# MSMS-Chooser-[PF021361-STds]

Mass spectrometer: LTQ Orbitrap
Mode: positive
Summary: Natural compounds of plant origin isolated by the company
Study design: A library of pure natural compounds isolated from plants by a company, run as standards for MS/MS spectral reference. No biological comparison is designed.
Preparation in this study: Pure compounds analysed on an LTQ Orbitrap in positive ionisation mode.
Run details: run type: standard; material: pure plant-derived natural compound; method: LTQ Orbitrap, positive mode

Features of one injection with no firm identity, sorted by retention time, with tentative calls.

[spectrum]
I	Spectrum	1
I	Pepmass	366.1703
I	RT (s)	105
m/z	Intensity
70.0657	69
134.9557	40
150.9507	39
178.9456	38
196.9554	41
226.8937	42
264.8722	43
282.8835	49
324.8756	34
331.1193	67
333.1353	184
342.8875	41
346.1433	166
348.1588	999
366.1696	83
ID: Tentative composition C22H24NO4+.
Assigned peaks: 366.1696 = C22H24NO4+ precursor | 348.1588 = C22H22NO3+ (loss of H2O) | 70.0657 = C4H8N+

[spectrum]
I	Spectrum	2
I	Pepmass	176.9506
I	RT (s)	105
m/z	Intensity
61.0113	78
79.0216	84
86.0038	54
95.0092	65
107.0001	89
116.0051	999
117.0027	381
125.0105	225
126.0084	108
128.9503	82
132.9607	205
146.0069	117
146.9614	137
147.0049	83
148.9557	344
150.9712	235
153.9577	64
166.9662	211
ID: Losses from the precursor: CO to 148.9557, CO2 to 132.9607. Formula: undetermined. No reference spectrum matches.

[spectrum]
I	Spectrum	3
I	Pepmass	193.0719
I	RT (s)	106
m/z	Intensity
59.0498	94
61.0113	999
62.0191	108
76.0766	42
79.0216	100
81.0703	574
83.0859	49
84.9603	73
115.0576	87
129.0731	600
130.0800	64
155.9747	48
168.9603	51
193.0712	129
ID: Ranked ion formulas (unconfirmed): C8H17OS2+ (score 0.68, explains 82%). If right, neutral C8H16OS2, [M+H]+. Assuming C8H17OS2+: assigned ions: 129.0731 C7H13S+, 115.0576 C6H11S+, 83.0859 C6H11+, 81.0703 C6H9+, 79.0216 C2H7OS+, 61.0113 C2H5S+, 59.0498 C3H7O+. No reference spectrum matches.

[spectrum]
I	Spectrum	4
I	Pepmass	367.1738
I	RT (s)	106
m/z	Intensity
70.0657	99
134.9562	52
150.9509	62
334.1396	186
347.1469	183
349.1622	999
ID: Tentative composition C22H24NO4+. What was isolated is the M+1 isotope of that ion.

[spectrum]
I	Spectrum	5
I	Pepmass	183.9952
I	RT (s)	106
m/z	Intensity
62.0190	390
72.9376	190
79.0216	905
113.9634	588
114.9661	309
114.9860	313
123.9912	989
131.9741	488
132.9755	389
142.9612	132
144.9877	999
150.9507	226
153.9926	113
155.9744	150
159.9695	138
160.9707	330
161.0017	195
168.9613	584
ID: Reads as inorganic or metal-containing ion.

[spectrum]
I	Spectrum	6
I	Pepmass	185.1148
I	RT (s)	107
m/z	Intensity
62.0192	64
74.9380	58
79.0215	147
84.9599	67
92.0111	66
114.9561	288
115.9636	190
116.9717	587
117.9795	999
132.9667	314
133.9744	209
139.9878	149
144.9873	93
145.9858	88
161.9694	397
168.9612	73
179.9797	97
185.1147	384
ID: Reads as inorganic or metal-containing ion.

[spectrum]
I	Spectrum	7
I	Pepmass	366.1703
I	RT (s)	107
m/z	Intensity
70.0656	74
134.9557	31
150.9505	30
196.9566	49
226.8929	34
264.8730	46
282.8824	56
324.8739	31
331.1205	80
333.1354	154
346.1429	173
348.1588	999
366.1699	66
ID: Tentative composition C22H24NO4+.
Assigned peaks: 366.1699 = C22H24NO4+ precursor | 348.1588 = C22H22NO3+ (loss of H2O) | 70.0656 = C4H8N+

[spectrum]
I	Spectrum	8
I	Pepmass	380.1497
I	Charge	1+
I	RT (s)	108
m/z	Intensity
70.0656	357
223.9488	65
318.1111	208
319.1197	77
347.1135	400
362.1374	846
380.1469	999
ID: Tentative composition C22H22NO5+.
Assigned peaks: 380.1469 = C22H22NO5+ precursor | 362.1374 = C22H20NO4+ (loss of H2O) | 318.1111 = C20H16NO3+ (loss of C2H6O2) | 70.0656 = C4H8N+

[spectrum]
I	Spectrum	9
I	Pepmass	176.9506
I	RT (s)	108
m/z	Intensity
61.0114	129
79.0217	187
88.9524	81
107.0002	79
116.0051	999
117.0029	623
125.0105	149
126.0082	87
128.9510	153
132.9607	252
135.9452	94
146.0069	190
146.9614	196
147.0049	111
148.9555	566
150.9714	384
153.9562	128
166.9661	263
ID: Losses from the precursor: CO to 148.9555, CO2 to 132.9607. Formula: undetermined. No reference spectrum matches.

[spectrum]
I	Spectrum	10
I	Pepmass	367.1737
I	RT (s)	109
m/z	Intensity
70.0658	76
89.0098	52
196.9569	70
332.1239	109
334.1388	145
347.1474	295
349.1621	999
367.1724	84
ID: Tentative composition C22H24NO4+. What was isolated is the M+1 isotope of that ion.

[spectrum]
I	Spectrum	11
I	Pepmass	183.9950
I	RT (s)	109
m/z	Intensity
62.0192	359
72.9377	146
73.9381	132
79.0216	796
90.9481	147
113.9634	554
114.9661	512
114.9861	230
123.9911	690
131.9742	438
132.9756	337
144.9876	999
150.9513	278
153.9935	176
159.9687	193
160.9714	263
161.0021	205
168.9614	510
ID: Reads as inorganic or metal-containing ion.

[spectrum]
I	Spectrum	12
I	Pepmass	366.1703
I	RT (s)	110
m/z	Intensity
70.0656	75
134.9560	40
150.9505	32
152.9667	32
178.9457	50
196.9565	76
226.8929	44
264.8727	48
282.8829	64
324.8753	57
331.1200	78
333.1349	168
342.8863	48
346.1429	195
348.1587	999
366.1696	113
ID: Tentative composition C22H24NO4+.
Assigned peaks: 366.1696 = C22H24NO4+ precursor | 348.1587 = C22H22NO3+ (loss of H2O) | 70.0656 = C4H8N+

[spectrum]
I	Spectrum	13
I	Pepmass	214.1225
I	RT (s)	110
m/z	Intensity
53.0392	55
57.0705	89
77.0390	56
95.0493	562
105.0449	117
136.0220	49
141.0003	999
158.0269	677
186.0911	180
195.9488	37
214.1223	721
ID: Tentative composition C14H16NO+. The call may need more than this one scan. Much of the strong signal is not assigned to this ion.

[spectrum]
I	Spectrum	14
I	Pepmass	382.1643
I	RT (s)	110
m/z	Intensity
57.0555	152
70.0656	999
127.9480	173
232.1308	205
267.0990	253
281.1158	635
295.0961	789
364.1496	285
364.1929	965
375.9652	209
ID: Ion C20H25NNaO5+, likely [M+Na]+ of C20H25NO5; structure open. This ion alone may not settle the call.
Assigned peaks: 364.1496 = C20H23NNaO4+ (loss of H2O) | 267.0990 = C15H16NaO3+ (loss of C5H9NO2) | 232.1308 = C12H19NNaO2+ (loss of C8H6O3) | 70.0656 = C4H8N+

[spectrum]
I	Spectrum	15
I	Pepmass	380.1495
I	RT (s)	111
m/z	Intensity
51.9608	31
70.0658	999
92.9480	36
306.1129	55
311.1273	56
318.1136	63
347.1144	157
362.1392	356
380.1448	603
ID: Losses from the precursor: H2O to 362.1392. Ranked ion formulas (unconfirmed): C22H22NO5+ (score 0.77, explains 88%); C14H26N3O7S+ (score 0.16, explains 88%). If right, neutral C22H21NO5, [M+H]+. Assuming C22H22NO5+: main product ions: 362.1392 C22H20NO4+, 318.1136 C20H16NO3+, 311.1273 C19H19O4+, 306.1129 C19H16NO3+, 70.0658 C4H8N+. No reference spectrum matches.

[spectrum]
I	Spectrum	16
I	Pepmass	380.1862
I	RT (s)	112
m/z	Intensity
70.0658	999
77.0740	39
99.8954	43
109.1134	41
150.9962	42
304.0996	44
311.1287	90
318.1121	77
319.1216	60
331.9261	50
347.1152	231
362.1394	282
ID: Tentative composition C23H26NO4+. This ion alone may not settle the call.
Assigned peaks: 318.1121 = C20H16NO3+ (loss of C3H10O) | 311.1287 = C19H19O4+ (loss of C4H7N) | 70.0658 = C4H8N+

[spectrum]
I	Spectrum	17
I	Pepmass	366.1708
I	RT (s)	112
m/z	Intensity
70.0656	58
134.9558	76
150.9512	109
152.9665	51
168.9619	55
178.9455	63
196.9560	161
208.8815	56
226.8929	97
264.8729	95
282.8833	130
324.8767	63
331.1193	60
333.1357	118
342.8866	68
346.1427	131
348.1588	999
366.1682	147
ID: Tentative composition C22H24NO4+.
Assigned peaks: 366.1682 = C22H24NO4+ precursor | 348.1588 = C22H22NO3+ (loss of H2O) | 70.0656 = C4H8N+

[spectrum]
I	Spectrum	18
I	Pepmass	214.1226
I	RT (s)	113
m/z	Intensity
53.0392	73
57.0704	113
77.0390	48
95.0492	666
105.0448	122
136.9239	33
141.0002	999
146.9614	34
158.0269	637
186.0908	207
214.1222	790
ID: Tentative composition C14H16NO+. The call may need more than this one scan.

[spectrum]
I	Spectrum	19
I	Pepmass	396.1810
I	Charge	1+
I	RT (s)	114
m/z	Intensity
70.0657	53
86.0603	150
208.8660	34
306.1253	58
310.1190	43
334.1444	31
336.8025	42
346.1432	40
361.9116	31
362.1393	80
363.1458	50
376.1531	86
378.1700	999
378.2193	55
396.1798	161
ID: Losses from the precursor: H2O to 378.1700. Ranked ion formulas (unconfirmed): C23H26NO5+ (score 0.81, explains 80%); C16H31NO8P+ (score 0.08, explains 80%). If right, neutral C23H25NO5, [M+H]+. Assuming C23H26NO5+: fragments: 378.1700 C23H24NO4+, 362.1393 C22H20NO4+, 86.0603 C4H8NO+, 70.0657 C4H8N+. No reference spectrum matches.

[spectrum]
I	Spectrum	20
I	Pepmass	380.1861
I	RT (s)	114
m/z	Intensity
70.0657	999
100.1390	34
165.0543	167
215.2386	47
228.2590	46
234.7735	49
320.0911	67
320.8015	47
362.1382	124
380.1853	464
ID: Tentative composition C23H26NO4+.
Structure candidates for C23H25NO4 [M+H]+, most likely first: COc1cc2c3c(c4cc(OC)c(CO)cc4c2cc1O)CC1CCCN1C3 0.15 | COc1cc2c(cc1O)c1c(c3cc(OC)c(OC)cc32)CC2CCCN2C1 0.04 | something else 0.81
Assigned peaks: 380.1853 = C23H26NO4+ precursor | 165.0543 = C9H9O3+ | 70.0657 = C4H8N+

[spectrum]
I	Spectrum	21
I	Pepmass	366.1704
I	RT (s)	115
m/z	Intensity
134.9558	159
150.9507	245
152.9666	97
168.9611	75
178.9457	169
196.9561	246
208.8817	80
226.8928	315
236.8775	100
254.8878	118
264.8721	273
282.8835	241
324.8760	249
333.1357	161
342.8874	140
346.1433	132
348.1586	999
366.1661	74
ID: Tentative composition C22H24NO4+. Much of the strong signal is not assigned to this ion.

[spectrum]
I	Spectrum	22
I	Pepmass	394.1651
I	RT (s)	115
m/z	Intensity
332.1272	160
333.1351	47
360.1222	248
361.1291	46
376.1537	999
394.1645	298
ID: Tentative composition C23H24NO5+.
Structure candidates for C23H23NO5 [M+H]+, most likely first: COc1ccc2c3c(c4cc(OC)c(OC)cc4c2c1)CN1C(=O)CCC1C3O 0.24 | COc1cc2c(cc1OC)-c1cc(-c3cccc(C(=O)O)c3OC)c(C)n1CC2 0.05 | something else 0.71
Assigned peaks: 394.1645 = C23H24NO5+ precursor | 376.1537 = C23H22NO4+ (loss of H2O) | 360.1222 = C22H18NO4+ (loss of CH6O) | 332.1272 = C21H18NO3+ (loss of C2H6O2)

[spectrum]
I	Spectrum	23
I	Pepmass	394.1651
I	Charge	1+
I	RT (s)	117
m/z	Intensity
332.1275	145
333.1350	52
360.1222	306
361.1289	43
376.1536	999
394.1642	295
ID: Tentative composition C23H24NO5+.
Structure candidates for C23H23NO5 [M+H]+, most likely first: COc1ccc2c3c(c4cc(OC)c(OC)cc4c2c1)CN1C(=O)CCC1C3O 0.24 | COc1cc2c(cc1OC)-c1cc(-c3cccc(C(=O)O)c3OC)c(C)n1CC2 0.05 | something else 0.71
Assigned peaks: 394.1642 = C23H24NO5+ precursor | 376.1536 = C23H22NO4+ (loss of H2O) | 360.1222 = C22H18NO4+ (loss of CH6O) | 332.1275 = C21H18NO3+ (loss of C2H6O2)

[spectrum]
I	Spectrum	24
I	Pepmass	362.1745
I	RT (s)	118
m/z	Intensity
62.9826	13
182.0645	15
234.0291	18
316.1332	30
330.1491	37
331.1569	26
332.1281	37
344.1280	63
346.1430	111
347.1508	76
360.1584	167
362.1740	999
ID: Ion C23H24NO3+, likely [M+H]+ of C23H23NO3; structure open.
Structure candidates for C23H23NO3 [M+H]+, most likely first: COc1ccc2c3c(c4cc(OC)c(OC)cc4c2c1)CN1CCCC1=C3 (in silico) 0.10 | COc1cc2c(cc1OC)C1CCCCC1N=C2c1cc2ccccc2o1 0.03 | COc1ccc2c3c(c4cc(OC)c(OC)cc4c2c1)C=C1CCCN1C3 (in silico) 0.03 | something else 0.84
Assigned peaks: 362.1740 = C23H24NO3+ precursor | 346.1430 = C22H20NO3+ (loss of CH4) | 332.1281 = C21H18NO3+ (loss of C2H6) | 330.1491 = C22H20NO2+ (loss of CH4O) | 316.1332 = C21H18NO2+ (loss of C2H6O)

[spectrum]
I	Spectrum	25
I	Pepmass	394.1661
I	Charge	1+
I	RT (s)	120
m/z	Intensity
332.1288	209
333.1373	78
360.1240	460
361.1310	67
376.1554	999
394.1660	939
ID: Tentative composition C23H24NO5+.
Structure candidates for C23H23NO5 [M+H]+, most likely first: COc1ccc2c3c(c4cc(OC)c(OC)cc4c2c1)CN1C(=O)CCC1C3O 0.24 | COc1cc2c(cc1OC)-c1cc(-c3cccc(C(=O)O)c3OC)c(C)n1CC2 0.05 | something else 0.71
Assigned peaks: 394.1660 = C23H24NO5+ precursor | 376.1554 = C23H22NO4+ (loss of H2O) | 360.1240 = C22H18NO4+ (loss of CH6O) | 332.1288 = C21H18NO3+ (loss of C2H6O2)
